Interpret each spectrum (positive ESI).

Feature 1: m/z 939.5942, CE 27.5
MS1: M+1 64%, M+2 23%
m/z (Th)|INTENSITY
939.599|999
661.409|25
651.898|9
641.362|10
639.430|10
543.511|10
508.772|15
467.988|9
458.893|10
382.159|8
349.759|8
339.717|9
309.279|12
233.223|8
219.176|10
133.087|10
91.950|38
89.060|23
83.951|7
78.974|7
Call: Best ion formula, uncertain: C56H84NaO10+. This scan alone may not settle the call. tR 315 s.

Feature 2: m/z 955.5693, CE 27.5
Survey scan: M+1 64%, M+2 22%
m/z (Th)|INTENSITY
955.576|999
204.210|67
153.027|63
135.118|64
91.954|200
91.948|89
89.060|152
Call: Best ion formula, uncertain: C56H84KO10+. This ion alone may not settle the call. tR 321 s.

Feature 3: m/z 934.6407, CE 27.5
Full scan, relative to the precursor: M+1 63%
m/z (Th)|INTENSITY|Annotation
731.412|200|
675.359|188|
639.417|165|C35H59O10+
619.288|189|
581.235|185|C32H37O10+
563.228|392|
527.302|780|C31H43O7+
471.239|934|C27H35O7+
415.176|999|C23H27O7+
313.879|103|
309.280|119|C20H37O2+
283.266|122|C18H35O2+
229.154|87|
219.176|156|C15H23O+
133.086|154|
91.952|423|
89.060|219|
Call: [M+NH4]+ of C56H84O10; best candidate, uncertain: CC(C)(C)c1cc(CCC(=O)OCC(CO)(COC(=O)CCc2cc(C(C)(C)C)c(O)c(C(C)(C)C)c2)COC(=O)CCc2cc(C(C)(C)C)c(O)c(C(C)(C)C)c2)cc(C(C)(C)C)c1O. tR 321 s.
Candidates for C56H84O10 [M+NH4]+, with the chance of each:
  CC(C)(C)c1cc(CCC(=O)OCC(CO)(COC(=O)CCc2cc(C(C)(C)C)c(O)c(C(C)(C)C)c2)COC(=O)CCc2cc(C(C)(C)C)c(O)c(C(C)(C)C)c2)cc(C(C)(C)C)c1O (0.66)
  not listed (0.34)

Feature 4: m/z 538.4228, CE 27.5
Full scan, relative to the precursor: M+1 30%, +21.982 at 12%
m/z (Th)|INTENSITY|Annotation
538.425|141|C28H61NO6P+ (precursor)
184.074|134|C5H15NO4P+
125.000|30|
104.107|999|C5H14NO+
91.950|28|
86.097|67|C5H12N+
Call: Likely formula C28H60NO6P ([M+H]+, ion C28H61NO6P+). Class: Glycerophospholipids. tR 324 s.

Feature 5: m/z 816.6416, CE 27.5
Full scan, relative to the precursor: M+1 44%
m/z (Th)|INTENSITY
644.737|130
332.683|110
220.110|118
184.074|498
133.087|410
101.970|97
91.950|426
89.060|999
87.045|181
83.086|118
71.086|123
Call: Fragments with one fitting formula: 89.060 C4H9O2+, 87.045 C4H7O2+, 83.086 C6H11+, 71.086 C5H11+. tR 325 s.

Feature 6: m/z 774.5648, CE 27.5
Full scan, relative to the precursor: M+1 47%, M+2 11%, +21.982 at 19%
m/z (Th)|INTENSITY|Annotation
309.280|93|C20H37O2+
187.837|44|
184.074|999|C5H15NO4P+
136.003|41|
133.086|54|
91.952|169|
89.060|171|
Call: Best ion formula, uncertain: C42H81NO9P+. Class: Glycerophospholipids. tR 325 s.

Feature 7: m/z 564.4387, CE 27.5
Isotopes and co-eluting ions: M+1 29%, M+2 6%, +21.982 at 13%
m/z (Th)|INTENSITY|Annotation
564.435|133|C30H63NO6P+ (precursor)
363.416|34|
285.067|33|
237.147|29|
184.074|113|C5H15NO4P+
125.000|35|
104.107|999|C5H14NO+
91.950|80|
86.097|56|C5H12N+
59.040|24|
Call: Likely formula C30H62NO6P ([M+H]+, ion C30H63NO6P+). Class: Glycerophospholipids. tR 328 s.

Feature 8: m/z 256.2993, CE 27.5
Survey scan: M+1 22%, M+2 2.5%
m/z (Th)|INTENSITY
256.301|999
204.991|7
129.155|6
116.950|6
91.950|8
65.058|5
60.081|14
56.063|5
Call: Best ion formula, uncertain: C17H38N+. tR 329 s.

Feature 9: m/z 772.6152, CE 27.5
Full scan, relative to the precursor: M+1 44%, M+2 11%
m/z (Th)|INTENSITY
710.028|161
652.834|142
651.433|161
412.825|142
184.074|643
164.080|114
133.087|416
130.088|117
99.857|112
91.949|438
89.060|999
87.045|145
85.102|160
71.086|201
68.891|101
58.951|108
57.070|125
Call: Fragments with one fitting formula: 130.088 C6H12NO2+, 89.060 C4H9O2+, 87.045 C4H7O2+, 85.102 C6H13+, 71.086 C5H11+, 57.070 C4H9+. tR 331 s.

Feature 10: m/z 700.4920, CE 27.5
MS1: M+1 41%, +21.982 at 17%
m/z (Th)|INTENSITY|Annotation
700.492|209|C38H71NO8P+ (precursor)
673.361|192|
508.259|280|
464.317|225|C23H47NO6P+
341.306|999|C21H41O3+
305.116|173|
219.176|604|C15H23O+
217.850|153|
200.971|155|
189.068|185|C8H14O3P+
184.074|440|C5H15NO4P+
165.799|154|
91.955|292|
91.949|482|
90.991|147|
62.060|161|C2H8NO+
Call: A weak lead: PC 30:3, C38H70NO8P, [M+H]+. tR 331 s.

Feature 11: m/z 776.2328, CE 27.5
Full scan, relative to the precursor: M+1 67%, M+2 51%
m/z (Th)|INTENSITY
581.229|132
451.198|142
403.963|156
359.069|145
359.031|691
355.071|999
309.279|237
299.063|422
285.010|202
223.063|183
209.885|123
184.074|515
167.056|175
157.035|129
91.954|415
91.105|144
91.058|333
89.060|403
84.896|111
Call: Likely siloxane background ion. tR 336 s.

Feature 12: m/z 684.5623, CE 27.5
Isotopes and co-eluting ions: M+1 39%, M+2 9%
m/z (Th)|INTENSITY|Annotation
623.967|85|
415.690|80|
329.058|77|
259.815|98|
210.939|76|
190.821|73|
182.231|75|
177.113|184|
133.086|545|
98.078|71|
89.060|999|
85.101|128|C6H13+
71.086|210|C5H11+
57.070|161|C4H9+
Call: Tentatively CCCCCCCCCCCCCCCCCCOCCOCCOCCOCCOCCOCCOCCOCCOCCO or a related isomer (C36H74O10, [M+NH4]+). Class: Organooxygen compounds. tR 337 s.
Candidates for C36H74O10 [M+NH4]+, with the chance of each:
  CCCCCCCCCCCCCCCCCCOCCOCCOCCOCCOCCOCCOCCOCCOCCO (0.65)
  not listed (0.35)

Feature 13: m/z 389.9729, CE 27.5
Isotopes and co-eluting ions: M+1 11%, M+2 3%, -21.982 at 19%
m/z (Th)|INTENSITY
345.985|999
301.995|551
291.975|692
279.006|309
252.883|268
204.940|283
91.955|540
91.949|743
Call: Likely inorganic or metal-containing ion. tR 337 s.

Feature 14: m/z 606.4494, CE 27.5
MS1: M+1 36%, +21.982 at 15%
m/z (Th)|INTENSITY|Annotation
359.870|31|
353.993|30|
184.074|999|C5H15NO4P+
125.000|40|
124.828|29|
122.942|25|
91.951|108|
59.910|22|
Call: Likely formula C32H64NO7P ([M+H]+, ion C32H65NO7P+). Class: Glycerophospholipids. tR 341 s.

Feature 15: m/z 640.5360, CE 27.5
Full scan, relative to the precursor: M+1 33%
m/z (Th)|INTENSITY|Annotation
601.737|85|
508.511|99|C33H66NO2+
422.451|82|
187.916|73|
177.113|141|
133.087|480|
105.892|65|
100.014|62|
97.102|65|C7H13+
91.952|321|
91.947|78|
89.060|999|
85.101|117|C6H13+
73.065|99|C4H9O+
73.015|68|
71.086|269|C5H11+
57.070|208|C4H9+
Call: Tentatively CCCCCCCCCCCCCCCCCCOCCOCCOCCOCCOCCOCCOCCOCCO or a related isomer (C34H70O9, [M+NH4]+). Class: Organooxygen compounds. tR 344 s.
Candidates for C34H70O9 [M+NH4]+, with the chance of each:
  CCCCCCCCCCCCCCCCCCOCCOCCOCCOCCOCCOCCOCCOCCO (0.58)
  not listed (0.42)

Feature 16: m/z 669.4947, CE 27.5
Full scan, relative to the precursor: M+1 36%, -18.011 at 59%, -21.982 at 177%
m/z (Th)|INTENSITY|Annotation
669.495|37|C35H71N2NaO6P+ (precursor)
610.424|340|C32H62NNaO6P+
486.430|999|
446.436|32|
146.982|267|C2H5NaO4P+
91.948|25|
86.097|263|C5H12N+
54.048|48|
Call: A weak lead: SM 30:1;O2, C35H71N2O6P, [M+Na]+. tR 347 s.

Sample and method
MS platform: Thermo Q Exactive Orbitrap
Run type: pooled QC
Sample: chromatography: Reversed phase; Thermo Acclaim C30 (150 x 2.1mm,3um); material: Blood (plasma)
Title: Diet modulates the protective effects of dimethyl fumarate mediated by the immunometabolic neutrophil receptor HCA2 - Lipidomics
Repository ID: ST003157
